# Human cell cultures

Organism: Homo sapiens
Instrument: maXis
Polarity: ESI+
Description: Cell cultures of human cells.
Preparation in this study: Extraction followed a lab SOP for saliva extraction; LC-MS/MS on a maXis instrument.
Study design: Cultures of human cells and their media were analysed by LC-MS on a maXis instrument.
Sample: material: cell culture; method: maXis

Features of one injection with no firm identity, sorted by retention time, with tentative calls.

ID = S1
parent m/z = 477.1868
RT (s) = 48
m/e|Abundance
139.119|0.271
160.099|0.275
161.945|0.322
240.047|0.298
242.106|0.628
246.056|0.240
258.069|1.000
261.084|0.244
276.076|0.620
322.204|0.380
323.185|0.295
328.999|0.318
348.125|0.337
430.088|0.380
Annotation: Ranked ion formulas (unconfirmed): C27H29N2O4S+ 0.08.

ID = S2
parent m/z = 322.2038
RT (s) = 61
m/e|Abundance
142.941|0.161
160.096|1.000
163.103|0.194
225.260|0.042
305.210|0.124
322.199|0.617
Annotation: Ion formula probably C18H28NO4+.
Peaks:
  322.199 C18H28NO4+ precursor
  160.096 C7H14NO3+ loss of C11H14O

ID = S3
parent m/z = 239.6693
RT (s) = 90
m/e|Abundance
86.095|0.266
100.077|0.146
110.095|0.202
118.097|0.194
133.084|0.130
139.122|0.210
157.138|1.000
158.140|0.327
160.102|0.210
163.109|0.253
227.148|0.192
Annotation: Unassigned.

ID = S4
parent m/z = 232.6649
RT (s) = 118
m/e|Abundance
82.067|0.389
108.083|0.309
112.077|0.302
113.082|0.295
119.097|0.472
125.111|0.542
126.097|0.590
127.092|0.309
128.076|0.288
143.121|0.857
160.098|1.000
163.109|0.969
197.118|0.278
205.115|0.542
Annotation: No confident match or formula.

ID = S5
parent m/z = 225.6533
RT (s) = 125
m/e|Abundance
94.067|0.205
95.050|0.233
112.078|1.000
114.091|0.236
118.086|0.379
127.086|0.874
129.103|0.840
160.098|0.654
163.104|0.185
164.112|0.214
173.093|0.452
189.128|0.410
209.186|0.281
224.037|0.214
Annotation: No annotation.

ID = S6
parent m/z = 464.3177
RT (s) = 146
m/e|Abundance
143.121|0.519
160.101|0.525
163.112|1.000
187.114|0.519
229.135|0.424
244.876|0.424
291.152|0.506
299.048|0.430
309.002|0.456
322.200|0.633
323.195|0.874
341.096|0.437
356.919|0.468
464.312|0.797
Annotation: Ranked ion formulas (unconfirmed): C25H42N3O5+ 0.12.

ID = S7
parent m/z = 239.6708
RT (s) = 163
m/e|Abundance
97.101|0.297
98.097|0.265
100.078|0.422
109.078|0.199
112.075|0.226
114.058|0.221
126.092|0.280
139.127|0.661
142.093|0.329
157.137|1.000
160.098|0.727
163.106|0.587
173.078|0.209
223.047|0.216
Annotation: Unassigned.

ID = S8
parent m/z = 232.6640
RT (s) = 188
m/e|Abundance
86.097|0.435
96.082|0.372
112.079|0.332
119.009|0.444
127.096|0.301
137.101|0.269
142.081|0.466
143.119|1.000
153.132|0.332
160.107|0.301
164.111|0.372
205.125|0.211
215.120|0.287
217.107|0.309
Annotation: No confident match or formula.
